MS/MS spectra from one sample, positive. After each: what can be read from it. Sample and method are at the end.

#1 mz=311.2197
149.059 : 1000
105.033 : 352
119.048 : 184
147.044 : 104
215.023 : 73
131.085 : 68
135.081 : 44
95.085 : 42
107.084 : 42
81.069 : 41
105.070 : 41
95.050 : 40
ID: Composition C18H31O4+; not identified further. A better scan would help confirm this. Elutes at 5.5 min.

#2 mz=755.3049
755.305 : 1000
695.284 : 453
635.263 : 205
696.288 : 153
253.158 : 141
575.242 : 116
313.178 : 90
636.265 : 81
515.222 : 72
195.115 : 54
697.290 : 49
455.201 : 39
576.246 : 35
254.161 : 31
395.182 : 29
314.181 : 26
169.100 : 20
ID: Neutral losses: C2H4O2 to 695.284, C6H12O6 to 575.242. No confident formula. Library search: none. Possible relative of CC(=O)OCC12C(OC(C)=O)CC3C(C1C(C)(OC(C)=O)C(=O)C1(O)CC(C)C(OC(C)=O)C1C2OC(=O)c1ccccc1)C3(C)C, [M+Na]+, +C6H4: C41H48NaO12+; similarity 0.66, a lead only. Elutes at 5.5 min.

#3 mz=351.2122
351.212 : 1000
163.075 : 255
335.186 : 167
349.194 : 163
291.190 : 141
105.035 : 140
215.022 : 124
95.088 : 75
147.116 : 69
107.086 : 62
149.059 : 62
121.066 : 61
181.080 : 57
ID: Neutral losses: C2H4O2 to 291.190. Best ion formula, uncertain: C18H32NaO5+. A better scan would help confirm this. Elutes at 5.5 min.

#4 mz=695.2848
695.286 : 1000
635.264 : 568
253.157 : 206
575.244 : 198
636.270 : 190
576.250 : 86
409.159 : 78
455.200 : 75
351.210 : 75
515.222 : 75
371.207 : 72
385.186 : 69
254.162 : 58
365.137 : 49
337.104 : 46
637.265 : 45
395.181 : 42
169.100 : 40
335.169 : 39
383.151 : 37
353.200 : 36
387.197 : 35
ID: Neutral losses: C2H4O2 to 635.264, C6H12O6 to 515.222. Best ion formula, uncertain: C32H48NaO15+. Elutes at 5.5 min.

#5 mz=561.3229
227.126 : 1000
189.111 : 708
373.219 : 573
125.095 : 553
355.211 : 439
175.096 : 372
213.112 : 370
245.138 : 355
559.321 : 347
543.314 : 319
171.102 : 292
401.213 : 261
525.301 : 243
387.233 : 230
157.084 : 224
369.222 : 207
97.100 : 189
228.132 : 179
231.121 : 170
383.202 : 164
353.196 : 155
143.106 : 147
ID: Neutral losses: H2O to 543.314, 2 H2O to 525.301. Best ion formula, uncertain: C28H49O11+. A better scan would help confirm this. Elutes at 5.5 min.

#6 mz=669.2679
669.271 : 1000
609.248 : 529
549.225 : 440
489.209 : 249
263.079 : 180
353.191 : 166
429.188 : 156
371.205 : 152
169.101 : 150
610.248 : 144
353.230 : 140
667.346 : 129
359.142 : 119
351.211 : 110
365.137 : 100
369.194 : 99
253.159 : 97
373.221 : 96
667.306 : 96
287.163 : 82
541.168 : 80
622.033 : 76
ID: Neutral losses: C2H4O2 to 609.248, C6H12O6 to 489.209. Best ion formula, uncertain: C30H46NaO15+. A better scan would help confirm this. Elutes at 5.6 min.

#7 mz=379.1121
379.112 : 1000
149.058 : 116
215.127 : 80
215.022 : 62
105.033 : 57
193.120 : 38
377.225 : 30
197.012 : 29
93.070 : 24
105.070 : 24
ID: Best ion formula, uncertain: C20H20NaO6+. A better scan would help confirm this. Elutes at 5.6 min.

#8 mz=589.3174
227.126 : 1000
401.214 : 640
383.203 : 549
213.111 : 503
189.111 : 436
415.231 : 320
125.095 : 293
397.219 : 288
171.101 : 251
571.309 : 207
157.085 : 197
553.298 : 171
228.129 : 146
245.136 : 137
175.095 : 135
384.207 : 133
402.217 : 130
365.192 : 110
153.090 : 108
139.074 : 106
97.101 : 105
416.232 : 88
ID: Neutral losses: H2O to 571.309, 2 H2O to 553.298. Best ion formula, uncertain: C29H49O12+. Elutes at 5.6 min.

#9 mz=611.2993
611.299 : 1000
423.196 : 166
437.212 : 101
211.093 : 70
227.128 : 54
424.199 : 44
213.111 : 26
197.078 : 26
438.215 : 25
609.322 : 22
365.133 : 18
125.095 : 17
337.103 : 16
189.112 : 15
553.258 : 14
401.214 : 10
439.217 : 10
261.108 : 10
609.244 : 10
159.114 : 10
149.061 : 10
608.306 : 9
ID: Fragment formulas: 437.212 C21H34NaO8+, 423.196 C20H32NaO8+. Best ion formula, uncertain: C29H48NaO12+. Elutes at 5.6 min.

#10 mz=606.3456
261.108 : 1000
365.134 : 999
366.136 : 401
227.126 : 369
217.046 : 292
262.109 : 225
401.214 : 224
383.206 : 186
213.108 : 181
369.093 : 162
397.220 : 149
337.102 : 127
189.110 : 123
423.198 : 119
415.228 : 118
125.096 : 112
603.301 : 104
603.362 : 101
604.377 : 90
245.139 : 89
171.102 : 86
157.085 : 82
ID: Best ion formula, uncertain: C29H52NO12+. A better scan would help confirm this. Elutes at 5.7 min.

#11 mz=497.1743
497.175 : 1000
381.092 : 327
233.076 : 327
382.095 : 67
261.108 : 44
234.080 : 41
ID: Best ion formula, uncertain: C25H30NaO9+. A better scan would help confirm this. Elutes at 5.7 min.

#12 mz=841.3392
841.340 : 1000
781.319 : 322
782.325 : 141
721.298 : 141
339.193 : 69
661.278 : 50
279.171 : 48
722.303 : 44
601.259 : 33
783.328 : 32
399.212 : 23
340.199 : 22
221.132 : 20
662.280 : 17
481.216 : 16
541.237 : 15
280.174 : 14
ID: Neutral losses: C2H4O2 to 781.319, C6H12O6 to 661.278. No confident formula. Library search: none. Elutes at 5.7 min.

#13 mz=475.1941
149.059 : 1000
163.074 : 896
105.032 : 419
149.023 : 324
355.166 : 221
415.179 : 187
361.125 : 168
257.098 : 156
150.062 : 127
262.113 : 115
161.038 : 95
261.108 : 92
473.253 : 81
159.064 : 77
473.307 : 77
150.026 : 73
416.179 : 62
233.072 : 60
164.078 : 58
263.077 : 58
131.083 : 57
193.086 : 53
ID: C25H31O9+; most likely C25H30O9 as [M+H]+. No structure assigned. This ion alone may not settle the call. Elutes at 5.7 min.

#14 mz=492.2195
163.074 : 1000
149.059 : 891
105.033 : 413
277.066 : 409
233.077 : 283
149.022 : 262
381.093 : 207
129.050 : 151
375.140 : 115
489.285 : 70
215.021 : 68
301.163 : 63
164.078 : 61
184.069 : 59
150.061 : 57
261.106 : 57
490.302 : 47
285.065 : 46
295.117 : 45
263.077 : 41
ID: Best ion formula, uncertain: C25H34NO9+. This ion alone may not settle the call. Elutes at 5.7 min.

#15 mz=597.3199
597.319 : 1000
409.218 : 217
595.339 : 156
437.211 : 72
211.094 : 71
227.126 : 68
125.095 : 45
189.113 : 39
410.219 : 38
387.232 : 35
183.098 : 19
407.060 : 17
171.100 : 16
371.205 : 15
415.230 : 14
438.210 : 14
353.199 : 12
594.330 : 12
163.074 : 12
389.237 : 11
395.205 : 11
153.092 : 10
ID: Best ion formula, uncertain: C29H50NaO11+. Elutes at 5.7 min.

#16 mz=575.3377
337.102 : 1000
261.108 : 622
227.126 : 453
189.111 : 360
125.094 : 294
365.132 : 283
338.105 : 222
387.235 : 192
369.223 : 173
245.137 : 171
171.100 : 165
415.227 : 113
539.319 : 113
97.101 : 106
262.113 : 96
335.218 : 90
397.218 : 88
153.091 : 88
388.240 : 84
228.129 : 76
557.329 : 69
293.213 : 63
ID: Neutral losses: 2 H2O to 539.319. Best ion formula, uncertain: C29H51O11+. Some main peaks are unassigned, so the spectrum may be mixed. Elutes at 5.8 min.

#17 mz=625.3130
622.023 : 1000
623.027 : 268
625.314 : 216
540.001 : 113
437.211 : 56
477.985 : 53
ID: Best ion formula, uncertain: C30H50NaO12+. A better scan would help confirm this. Some main peaks are unassigned, so the spectrum may be mixed. Elutes at 5.8 min.

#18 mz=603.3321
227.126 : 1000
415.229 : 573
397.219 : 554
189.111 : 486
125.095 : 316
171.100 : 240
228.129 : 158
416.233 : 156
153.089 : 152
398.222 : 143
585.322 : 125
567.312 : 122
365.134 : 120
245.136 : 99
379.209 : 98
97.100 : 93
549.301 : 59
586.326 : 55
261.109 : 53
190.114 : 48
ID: Neutral losses: H2O to 585.322, 2 H2O to 567.312. Composition C30H51O12+; not identified further. This ion alone may not settle the call. Elutes at 5.8 min.

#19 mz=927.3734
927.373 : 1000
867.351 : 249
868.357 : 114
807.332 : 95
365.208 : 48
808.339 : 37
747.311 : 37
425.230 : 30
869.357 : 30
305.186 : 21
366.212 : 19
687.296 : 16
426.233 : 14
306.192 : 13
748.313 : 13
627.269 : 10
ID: Neutral losses: C2H4O2 to 867.351, C6H12O6 to 747.311. No confident formula. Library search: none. Elutes at 5.9 min.

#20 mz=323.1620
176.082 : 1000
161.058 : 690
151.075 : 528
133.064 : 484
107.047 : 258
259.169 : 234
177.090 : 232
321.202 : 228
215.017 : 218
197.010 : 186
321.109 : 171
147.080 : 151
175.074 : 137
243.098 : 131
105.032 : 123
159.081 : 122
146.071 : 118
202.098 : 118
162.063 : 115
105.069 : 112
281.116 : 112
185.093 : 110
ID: Neutral losses: C3H6 to 281.116. Best ion formula, uncertain: C21H23O3+. A better scan would help confirm this. Elutes at 5.9 min.

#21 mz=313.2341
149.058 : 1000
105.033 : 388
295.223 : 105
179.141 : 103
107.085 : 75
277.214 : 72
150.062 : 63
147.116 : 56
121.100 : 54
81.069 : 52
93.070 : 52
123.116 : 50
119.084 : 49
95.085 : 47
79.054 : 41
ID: Neutral losses: H2O to 295.223. Composition C18H33O4+; not identified further. A better scan would help confirm this. Elutes at 5.9 min.

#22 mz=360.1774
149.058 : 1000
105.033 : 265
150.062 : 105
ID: Best ion formula, uncertain: C20H26NO5+. A better scan would help confirm this. Elutes at 6.0 min.

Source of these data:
Species: Homo sapiens
Instrument: maXis
Preparation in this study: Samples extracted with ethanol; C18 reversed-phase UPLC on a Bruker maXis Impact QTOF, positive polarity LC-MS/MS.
Method: C18 RP-UPLC maXis Impact positive mode
Clinical group: healthy late preterm infant
Material: oral cavity swab
Tags: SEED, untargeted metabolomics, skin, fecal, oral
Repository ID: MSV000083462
